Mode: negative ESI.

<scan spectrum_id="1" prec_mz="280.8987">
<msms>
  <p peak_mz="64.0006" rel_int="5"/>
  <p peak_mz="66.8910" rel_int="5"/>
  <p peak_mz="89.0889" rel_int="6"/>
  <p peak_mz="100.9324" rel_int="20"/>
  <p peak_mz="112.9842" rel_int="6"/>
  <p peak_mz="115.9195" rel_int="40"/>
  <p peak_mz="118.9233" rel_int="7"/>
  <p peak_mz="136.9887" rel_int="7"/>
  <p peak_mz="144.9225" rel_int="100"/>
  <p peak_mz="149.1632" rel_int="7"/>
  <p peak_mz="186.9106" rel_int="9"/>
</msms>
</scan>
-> Likely inorganic or metal-containing ion. Elutes at 26.5 min. CE 21.5.

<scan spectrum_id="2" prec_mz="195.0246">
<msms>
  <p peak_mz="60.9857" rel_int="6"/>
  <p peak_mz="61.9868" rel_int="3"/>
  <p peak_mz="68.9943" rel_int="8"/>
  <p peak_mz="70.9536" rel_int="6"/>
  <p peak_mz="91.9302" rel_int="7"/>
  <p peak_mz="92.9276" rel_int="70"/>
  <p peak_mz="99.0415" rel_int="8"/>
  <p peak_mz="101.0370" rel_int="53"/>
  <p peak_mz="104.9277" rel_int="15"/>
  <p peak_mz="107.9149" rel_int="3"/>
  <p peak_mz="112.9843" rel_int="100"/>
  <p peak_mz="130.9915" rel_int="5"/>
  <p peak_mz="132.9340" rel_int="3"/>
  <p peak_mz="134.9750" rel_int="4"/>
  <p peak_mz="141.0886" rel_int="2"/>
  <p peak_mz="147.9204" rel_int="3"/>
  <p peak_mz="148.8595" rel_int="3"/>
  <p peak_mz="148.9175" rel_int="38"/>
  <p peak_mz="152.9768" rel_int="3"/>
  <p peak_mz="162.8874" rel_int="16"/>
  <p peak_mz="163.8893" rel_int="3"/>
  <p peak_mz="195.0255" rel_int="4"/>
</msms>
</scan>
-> Likely inorganic or metal-containing ion. The spectrum may be mixed. Elutes at 26.5 min. CE 21.5.

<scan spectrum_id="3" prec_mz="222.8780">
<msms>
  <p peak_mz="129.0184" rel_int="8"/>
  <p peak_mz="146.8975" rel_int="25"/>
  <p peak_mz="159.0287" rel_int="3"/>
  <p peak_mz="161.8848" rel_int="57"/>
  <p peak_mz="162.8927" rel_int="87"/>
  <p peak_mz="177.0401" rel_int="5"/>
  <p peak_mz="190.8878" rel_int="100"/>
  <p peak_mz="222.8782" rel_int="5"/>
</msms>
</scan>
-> Likely inorganic or metal-containing ion. Elutes at 26.4 min. CE 21.5.

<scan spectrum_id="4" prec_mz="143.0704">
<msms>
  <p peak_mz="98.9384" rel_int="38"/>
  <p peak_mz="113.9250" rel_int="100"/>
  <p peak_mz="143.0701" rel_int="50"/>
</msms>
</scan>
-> Likely inorganic or metal-containing ion. The spectrum may be mixed. Elutes at 26.4 min. CE 21.5.

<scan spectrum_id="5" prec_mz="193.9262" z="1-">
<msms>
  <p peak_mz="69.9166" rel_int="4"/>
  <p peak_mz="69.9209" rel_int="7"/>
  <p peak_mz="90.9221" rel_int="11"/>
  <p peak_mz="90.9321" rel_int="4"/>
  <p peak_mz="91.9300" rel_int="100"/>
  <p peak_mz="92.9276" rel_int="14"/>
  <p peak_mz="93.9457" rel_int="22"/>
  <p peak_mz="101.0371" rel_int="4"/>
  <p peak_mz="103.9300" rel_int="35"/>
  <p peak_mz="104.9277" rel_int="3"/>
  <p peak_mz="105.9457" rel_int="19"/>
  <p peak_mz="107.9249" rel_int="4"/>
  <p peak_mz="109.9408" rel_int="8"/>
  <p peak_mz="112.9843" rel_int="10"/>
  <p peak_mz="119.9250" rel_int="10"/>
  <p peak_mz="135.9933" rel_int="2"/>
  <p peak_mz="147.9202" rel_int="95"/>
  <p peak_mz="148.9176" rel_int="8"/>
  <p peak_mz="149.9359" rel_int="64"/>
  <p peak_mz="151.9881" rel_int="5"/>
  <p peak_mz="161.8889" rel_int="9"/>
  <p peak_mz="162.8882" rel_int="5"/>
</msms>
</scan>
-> Likely inorganic or metal-containing ion. Elutes at 26.5 min. CE 21.5.

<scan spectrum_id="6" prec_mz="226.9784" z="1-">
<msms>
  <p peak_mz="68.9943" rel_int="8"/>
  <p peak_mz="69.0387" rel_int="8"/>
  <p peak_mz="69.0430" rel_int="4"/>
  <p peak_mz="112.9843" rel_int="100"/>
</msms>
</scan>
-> Likely inorganic or metal-containing ion. A better scan would help confirm this. Elutes at 26.4 min. CE 21.5.

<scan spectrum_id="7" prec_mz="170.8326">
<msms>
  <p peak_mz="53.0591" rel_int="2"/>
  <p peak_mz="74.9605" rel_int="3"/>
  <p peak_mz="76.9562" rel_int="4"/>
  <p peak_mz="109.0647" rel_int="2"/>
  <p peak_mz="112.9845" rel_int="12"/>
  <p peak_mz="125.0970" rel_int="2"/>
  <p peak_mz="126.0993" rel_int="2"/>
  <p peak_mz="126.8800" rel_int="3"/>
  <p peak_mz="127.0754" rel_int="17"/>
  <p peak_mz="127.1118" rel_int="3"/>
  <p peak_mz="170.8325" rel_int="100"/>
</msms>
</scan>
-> Likely inorganic or metal-containing ion. The spectrum may be mixed. Elutes at 26.5 min. CE 21.5.

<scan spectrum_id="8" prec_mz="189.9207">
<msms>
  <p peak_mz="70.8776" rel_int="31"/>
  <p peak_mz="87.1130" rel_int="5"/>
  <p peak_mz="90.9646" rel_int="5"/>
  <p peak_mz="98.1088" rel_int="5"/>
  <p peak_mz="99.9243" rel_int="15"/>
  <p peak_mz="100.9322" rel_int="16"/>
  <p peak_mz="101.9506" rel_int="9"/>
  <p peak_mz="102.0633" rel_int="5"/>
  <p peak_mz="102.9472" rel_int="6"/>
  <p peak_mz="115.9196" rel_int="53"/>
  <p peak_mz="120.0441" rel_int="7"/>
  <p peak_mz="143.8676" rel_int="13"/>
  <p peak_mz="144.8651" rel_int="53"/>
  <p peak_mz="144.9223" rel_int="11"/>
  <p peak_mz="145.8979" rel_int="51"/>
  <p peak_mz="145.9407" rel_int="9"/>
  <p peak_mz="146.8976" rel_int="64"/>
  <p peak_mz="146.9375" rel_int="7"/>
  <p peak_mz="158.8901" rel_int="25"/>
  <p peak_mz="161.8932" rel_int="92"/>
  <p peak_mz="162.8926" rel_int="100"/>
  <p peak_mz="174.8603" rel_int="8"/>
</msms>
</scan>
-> Likely inorganic or metal-containing ion. Elutes at 26.5 min. CE 21.5.

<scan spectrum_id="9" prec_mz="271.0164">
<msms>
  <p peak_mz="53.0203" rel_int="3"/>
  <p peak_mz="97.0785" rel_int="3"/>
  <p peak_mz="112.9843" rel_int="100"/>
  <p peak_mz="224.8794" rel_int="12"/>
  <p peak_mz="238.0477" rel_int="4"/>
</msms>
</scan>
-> Likely inorganic or metal-containing ion. Elutes at 26.5 min. CE 21.5.

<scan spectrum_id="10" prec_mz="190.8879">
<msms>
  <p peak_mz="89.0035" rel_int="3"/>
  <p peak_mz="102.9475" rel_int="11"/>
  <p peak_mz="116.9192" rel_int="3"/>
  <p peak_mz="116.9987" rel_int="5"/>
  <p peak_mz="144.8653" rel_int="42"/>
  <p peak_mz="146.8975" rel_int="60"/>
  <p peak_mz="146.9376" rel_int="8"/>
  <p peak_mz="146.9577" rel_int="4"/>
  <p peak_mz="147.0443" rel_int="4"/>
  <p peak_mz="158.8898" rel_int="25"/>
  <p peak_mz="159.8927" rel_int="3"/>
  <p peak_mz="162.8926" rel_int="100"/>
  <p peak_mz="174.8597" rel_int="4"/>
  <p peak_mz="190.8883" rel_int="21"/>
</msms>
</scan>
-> Likely inorganic or metal-containing ion. The spectrum may be mixed. Elutes at 26.4 min. CE 21.5.

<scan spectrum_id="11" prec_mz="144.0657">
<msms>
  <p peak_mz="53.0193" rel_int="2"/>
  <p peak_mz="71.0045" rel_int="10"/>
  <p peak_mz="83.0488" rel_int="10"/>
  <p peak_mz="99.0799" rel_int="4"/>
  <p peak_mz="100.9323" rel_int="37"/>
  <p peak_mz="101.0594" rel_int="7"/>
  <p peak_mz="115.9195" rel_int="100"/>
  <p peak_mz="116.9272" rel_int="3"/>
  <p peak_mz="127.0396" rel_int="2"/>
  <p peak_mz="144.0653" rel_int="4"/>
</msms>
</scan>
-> Likely inorganic or metal-containing ion. Elutes at 26.4 min. CE 21.5.

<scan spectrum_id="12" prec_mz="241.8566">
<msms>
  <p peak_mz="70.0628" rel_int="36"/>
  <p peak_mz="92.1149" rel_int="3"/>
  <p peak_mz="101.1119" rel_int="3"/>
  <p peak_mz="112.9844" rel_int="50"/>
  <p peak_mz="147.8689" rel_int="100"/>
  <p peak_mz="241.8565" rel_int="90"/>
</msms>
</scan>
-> Likely inorganic or metal-containing ion. A better scan would help confirm this. Elutes at 26.5 min. CE 21.5.

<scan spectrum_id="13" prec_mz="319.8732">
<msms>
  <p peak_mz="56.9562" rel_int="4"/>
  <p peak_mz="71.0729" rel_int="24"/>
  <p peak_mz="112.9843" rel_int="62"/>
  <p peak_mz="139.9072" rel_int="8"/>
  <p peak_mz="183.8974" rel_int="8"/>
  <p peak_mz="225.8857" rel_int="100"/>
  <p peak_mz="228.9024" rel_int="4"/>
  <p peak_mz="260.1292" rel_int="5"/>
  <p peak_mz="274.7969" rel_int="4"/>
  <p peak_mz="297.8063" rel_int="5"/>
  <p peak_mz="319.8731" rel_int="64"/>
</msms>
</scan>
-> Likely inorganic or metal-containing ion. Elutes at 26.5 min. CE 21.5.

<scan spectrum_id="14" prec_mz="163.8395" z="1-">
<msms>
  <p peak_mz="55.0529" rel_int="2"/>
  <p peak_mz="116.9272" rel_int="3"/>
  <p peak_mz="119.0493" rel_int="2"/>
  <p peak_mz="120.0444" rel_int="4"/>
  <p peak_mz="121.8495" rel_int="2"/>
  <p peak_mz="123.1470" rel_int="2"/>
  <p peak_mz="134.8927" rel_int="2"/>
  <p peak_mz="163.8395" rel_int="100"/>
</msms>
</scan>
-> Likely inorganic or metal-containing ion. A better scan would help confirm this. Elutes at 26.5 min. CE 21.5.

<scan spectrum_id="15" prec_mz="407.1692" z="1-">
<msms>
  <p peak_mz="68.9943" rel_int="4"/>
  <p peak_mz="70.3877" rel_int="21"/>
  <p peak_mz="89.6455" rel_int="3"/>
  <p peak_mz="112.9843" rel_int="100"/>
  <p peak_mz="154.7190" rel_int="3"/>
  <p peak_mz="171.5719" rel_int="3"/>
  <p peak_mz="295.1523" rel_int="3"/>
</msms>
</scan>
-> The ion is C19H26F3O6-. This ion alone may not settle the call. Elutes at 26.4 min. CE 21.5.

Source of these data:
Organism or sample type: Solanum lycopersicum
Instrument: Thermo Q Exactive Plus Orbitrap
Sample metadata: strain: Moneymaker; material: roots; treatment: control (no waterlogging); extract: isopropanol/chloroform/methanol lipid extraction; method: C30 reversed phase, negative mode; chromatography: Reversed phase; Thermo Accucore C30 (150 x 2.1mm,2.6um)
Title: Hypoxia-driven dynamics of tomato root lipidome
